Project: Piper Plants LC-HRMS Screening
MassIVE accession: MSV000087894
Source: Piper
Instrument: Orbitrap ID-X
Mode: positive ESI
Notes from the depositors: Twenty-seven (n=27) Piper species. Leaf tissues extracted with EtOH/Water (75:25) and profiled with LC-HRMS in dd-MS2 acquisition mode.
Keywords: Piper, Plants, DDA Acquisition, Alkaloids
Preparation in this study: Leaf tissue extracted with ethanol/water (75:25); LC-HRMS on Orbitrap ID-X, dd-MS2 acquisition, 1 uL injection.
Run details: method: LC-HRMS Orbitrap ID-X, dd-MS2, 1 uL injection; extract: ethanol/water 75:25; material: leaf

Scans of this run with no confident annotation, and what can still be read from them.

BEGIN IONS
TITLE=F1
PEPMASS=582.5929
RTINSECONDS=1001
281.2953 25 C18H37N2+
282.2791 100 C18H36NO+
299.3058 26 C18H39N2O+
END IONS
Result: Ion formula probably C36H76N3O2+.
Possible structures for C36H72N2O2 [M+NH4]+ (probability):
N-[2-(hexadecanoylamino)ethyl]octadecanamide, CCCCCCCCCCCCCCCCCC(=O)NCCNC(=O)CCCCCCCCCCCCCCC, p=43%
other, p=57%

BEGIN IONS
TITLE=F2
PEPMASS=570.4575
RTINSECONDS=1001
87.0438 6 C4H7O2+
89.0596 100 C4H9O2+
93.0698 10 C7H9+
95.0853 6 C7H11+
105.0698 8 C8H9+
109.1012 6 C8H13+
119.0855 15 C9H11+
120.0893 7
121.1010 7 C9H13+
133.0860 54 C6H13O3+
134.1048 6
145.1011 14 C11H13+
146.1049 9
157.1010 8 C12H13+
158.1046 6
159.1160 6 C12H15+
160.1206 6
177.1125 7 C8H17O4+
END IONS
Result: Likely formula C29H60O9 ([M+NH4]+, ion C29H64NO9+). This scan alone may not settle the call.
Possible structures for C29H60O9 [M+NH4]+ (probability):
CCCCCCCCCCCC(C)OCCOCCOCCOCCOCCOCCOCCOCCO, p=19%
CCCCCCCCCCCCCOCCOCCOCCOCCOCCOCCOCCOCCO, p=10%
CCCCCCCCCCC(CC)OCCOCCOCCOCCOCCOCCOCCOCCO (in silico), p=3%
other, p=68%

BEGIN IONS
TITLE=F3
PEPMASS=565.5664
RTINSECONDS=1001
281.2957 17 C18H37N2+
282.2794 100 C18H36NO+
299.3059 10 C18H39N2O+
309.3266 21 C20H41N2+
310.3108 94 C20H40NO+
327.3370 11 C20H43N2O+
END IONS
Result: Likely N-[2-(hexadecanoylamino)ethyl]octadecanamide, CCCCCCCCCCCCCCCCCC(=O)NCCNC(=O)CCCCCCCCCCCCCCC or a close isomer (C36H72N2O2, [M+H]+).
Possible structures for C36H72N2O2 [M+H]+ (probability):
N-[2-(hexadecanoylamino)ethyl]octadecanamide, CCCCCCCCCCCCCCCCCC(=O)NCCNC(=O)CCCCCCCCCCCCCCC, p=72%
other, p=28%

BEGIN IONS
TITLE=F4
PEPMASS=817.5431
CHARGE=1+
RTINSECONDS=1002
243.0840 5 C9H16NaO6+
319.2236 4 C18H32NaO3+
337.2734 5 C21H37O3+
521.3083 69
537.3029 100
817.5417 84 C45H78NaO11+ (precursor)
END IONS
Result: Ion formula probably C45H78NaO11+.

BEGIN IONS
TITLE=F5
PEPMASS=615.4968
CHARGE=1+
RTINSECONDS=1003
81.0697 36 C6H9+
89.0595 100
93.0697 24 C7H9+
95.0854 28 C7H11+
105.0697 24 C8H9+
107.0854 27 C8H11+
109.1010 24 C8H13+
119.0855 42 C9H11+
121.1012 35 C9H13+
131.0855 15 C10H11+
133.0860 47
133.1010 27 C10H13+
135.1167 13 C10H15+
145.1012 28 C11H13+
147.1167 22 C11H15+
157.1013 15 C12H13+
159.1169 17 C12H15+
171.1170 13 C13H15+
END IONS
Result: Ion formula probably C39H67O5+.

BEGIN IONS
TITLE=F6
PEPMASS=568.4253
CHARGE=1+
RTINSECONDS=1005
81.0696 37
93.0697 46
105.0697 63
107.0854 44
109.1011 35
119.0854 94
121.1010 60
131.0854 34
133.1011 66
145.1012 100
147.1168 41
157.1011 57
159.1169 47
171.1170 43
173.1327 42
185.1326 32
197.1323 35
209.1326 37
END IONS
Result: Ion formula probably C40H55O2+. The selected precursor is its M+1 isotope peak.

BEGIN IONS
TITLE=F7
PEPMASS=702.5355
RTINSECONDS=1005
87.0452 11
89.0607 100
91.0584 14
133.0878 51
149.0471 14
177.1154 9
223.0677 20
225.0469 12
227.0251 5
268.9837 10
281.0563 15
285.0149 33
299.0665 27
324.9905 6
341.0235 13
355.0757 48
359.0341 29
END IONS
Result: Reads as siloxane background ion. This scan alone may not settle the call.

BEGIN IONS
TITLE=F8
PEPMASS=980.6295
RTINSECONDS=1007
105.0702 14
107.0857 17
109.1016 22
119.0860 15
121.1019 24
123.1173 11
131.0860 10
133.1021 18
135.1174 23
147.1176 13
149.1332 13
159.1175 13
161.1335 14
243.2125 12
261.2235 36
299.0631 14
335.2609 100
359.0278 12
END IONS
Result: Low-mass fragments fit 109.1016 C8H13+, 107.0857 C8H11+, 105.0702 C8H9+. No confident formula. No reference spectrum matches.

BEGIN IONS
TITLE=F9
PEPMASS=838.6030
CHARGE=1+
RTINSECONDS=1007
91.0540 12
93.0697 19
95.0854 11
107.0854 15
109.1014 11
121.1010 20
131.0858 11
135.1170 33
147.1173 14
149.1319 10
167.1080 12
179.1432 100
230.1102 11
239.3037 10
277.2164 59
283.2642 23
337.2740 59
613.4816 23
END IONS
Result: Low-mass fragments fit 149.1319 C11H17+, 135.1170 C10H15+, 131.0858 C10H11+, 121.1010 C9H13+, 109.1014 C8H13+, 107.0854 C8H11+, 95.0854 C7H11+, 93.0697 C7H9+, 91.0540 C7H7+. No confident formula. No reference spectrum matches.

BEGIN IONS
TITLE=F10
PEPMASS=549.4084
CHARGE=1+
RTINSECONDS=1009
93.0697 34 C7H9+
95.0853 24 C7H11+
105.0697 36 C8H9+
107.0854 43 C8H11+
109.1011 39 C8H13+
119.0854 71 C9H11+
121.1010 51 C9H13+
133.1011 100 C10H13+
135.1167 59 C10H15+
145.1012 54 C11H13+
147.1169 28 C11H15+
157.1011 42 C12H13+
159.1168 32 C12H15+
169.1013 25 C13H13+
171.1171 34 C13H15+
173.1328 35 C13H17+
197.1328 26 C15H17+
209.1327 25 C16H17+
END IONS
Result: Ion formula probably C40H53O+.

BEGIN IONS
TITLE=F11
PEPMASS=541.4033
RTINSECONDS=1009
81.0696 41 C6H9+
89.0594 100
93.0697 42 C7H9+
95.0853 32 C7H11+
105.0697 69 C8H9+
107.0854 45 C8H11+
109.1011 31 C8H13+
119.0854 94 C9H11+
121.1011 51 C9H13+
131.0856 33 C10H11+
133.0859 47
133.1011 54 C10H13+
143.0856 29 C11H11+
145.1012 71 C11H13+
147.1168 28 C11H15+
157.1010 33 C12H13+
159.1168 33 C12H15+
173.1324 25 C13H17+
END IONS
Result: Ion formula probably C38H53O2+.
Possible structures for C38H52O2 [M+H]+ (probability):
CC(C=CC=C(C)C=CC1=C(C)CC(O)CC1(C)C)=CC=CC=C(C)C=CC=C(C)C=CC1CCC(O)C=C1C, p=15%
CC(C=CC=C(C)C=CC1=C(C)CC(O)CC1C)=CC=CC=C(C)C=CC=C(C)C=CC1=C(C)CC(O)CC1C, p=11%
CC(C=CC=C(C)C=CC1=CCC(O)CC1(C)C)=CC=CC=C(C)C=CC=C(C)C=CC1C=CC(O)CC1(C)C, p=5%
CC(C=CC=C(C)C=CC1=C(C)CC(O)C1(C)C)=CC=CC=C(C)C=CC=C(C)C=CC1=C(C)CC(O)C1(C)C, p=3%
other, p=66%

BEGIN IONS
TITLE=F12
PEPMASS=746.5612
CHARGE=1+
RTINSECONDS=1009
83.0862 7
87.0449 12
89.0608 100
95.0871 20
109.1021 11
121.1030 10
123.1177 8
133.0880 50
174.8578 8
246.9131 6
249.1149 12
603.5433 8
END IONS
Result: Ion formula probably C37H80NO13+. This scan alone may not settle the call.

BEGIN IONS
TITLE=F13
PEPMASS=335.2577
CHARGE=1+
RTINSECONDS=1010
67.0544 93 C5H7+
69.0702 20 C5H9+
79.0545 42 C6H7+
81.0702 100 C6H9+
89.0598 7
91.0546 21 C7H7+
93.0702 57 C7H9+
95.0859 80 C7H11+
105.0701 12 C8H9+
107.0860 32 C8H11+
109.1015 33 C8H13+
119.0861 14 C9H11+
121.1019 21 C9H13+
123.1173 9 C9H15+
131.0861 8 C10H11+
133.1016 9 C10H13+
135.1173 15 C10H15+
145.1018 8 C11H13+ (loss of C10H22O3)
END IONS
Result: Tentatively the lipid MG 18:3 (C21H36O4, [M+H-H2O]+).

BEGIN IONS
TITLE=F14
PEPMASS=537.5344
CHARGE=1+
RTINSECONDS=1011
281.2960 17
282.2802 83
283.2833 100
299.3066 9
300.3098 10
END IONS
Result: Ion formula probably C34H69N2O2+. This scan alone may not settle the call. Much of the strong signal is not assigned to this ion.

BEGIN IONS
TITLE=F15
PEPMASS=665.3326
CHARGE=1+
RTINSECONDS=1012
459.2189 5
473.2335 8 C31H29N4O+ (loss of C8H16O5)
549.2844 6 C34H37N4O3+ (loss of C5H8O3)
559.2696 100 C35H35N4O3+ (loss of C4H10O3)
577.2812 5 C35H37N4O4+ (loss of C4H8O2)
587.2636 20 C36H35N4O4+ (loss of C3H10O2)
619.2908 11 C37H39N4O5+ (loss of C2H6O)
END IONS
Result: Likely formula C39H44N4O6 ([M+H]+, ion C39H45N4O6+). Class: Tetrapyrroles and derivatives.

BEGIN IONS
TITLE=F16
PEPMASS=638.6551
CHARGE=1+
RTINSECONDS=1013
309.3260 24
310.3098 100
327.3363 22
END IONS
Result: Formula candidates: C40H84N3O2+ (100% of fragment height). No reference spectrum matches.

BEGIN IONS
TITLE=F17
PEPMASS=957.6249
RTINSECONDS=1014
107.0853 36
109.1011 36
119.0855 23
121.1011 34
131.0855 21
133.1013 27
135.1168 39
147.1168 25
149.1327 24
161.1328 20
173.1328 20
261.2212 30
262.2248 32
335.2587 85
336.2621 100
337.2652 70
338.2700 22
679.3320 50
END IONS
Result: Low-mass fragments fit 173.1328 C13H17+, 161.1328 C12H17+, 149.1327 C11H17+, 147.1168 C11H15+, 135.1168 C10H15+, 133.1013 C10H13+, 131.0855 C10H11+, 121.1011 C9H13+, 119.0855 C9H11+, 109.1011 C8H13+, 107.0853 C8H11+. No confident formula. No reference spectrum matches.

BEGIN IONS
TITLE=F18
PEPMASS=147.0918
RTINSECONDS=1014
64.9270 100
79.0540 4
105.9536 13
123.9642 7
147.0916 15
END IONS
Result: Ion formula probably C9H11N2+. This spectrum alone may not be enough to confirm it. Much of the strong signal is not assigned to this ion.

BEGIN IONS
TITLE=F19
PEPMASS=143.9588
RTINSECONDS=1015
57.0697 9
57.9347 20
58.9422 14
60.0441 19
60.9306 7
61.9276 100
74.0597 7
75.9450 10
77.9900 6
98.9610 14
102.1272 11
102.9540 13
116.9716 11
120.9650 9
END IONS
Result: Reads as inorganic or metal-containing ion.

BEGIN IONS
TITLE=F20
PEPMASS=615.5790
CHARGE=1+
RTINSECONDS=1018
81.0696 2 C6H9+
87.0438 1 C4H7O2+
89.0592 24
90.0628 3
95.0850 2 C7H11+
107.0849 1 C8H11+
109.1010 1 C8H13+
121.1007 2 C9H13+
133.0854 10
134.0890 3
147.1172 1 C11H15+
177.1115 1
615.5790 100 C38H76N2NaO2+ (precursor)
END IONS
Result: [M+Na]+ of C38H76N2O2; a weak lead is CCCCCCCCCCCCCCCCCC(=O)NCCNC(=O)CCCCCCCCCCCCCCCCC or something close to it. This ion alone may not settle the call.

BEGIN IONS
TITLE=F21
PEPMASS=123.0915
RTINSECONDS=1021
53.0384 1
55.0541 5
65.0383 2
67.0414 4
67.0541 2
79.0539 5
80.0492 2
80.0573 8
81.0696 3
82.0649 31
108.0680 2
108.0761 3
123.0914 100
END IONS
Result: Formula candidates: C7H11N2+ (77% of fragment height). Top candidate: [M+H]+ of C7H10N2. If C7H11N2+: main product ions: 82.0649 C5H8N+, 81.0696 C6H9+, 80.0492 C5H6N+, 79.0539 C6H7+, 67.0541 C5H7+, 65.0383 C5H5+, 55.0541 C4H7+, 53.0384 C4H5+. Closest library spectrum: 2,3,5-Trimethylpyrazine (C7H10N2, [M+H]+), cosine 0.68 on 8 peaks; too weak to name it.

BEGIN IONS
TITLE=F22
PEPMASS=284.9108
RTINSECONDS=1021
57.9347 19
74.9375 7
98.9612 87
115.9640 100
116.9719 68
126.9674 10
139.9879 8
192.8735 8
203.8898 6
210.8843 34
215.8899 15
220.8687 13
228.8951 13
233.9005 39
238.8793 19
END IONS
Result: Reads as inorganic or metal-containing ion.

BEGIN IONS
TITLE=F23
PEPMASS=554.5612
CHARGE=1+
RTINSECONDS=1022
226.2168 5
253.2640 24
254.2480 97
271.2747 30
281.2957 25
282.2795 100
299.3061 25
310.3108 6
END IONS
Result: Formula candidates: C34H72N3O2+ (96% of fragment height). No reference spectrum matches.

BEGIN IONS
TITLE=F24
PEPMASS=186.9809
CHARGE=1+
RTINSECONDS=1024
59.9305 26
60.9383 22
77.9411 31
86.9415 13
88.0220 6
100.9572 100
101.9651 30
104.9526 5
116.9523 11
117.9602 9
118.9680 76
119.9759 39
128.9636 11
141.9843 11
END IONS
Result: Reads as inorganic or metal-containing ion.

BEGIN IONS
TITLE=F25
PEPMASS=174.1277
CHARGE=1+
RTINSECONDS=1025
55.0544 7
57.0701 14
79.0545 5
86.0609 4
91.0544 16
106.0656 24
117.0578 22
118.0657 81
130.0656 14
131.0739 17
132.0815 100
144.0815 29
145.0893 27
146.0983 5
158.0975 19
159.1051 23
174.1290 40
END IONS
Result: Mass differences fit C3H6 to 132.0815, C4H8 to 118.0657, C5H8 to 106.0656. Low-mass fragments fit 106.0656 C7H8N+, 91.0544 C7H7+, 55.0544 C4H7+. No confident formula. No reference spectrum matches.
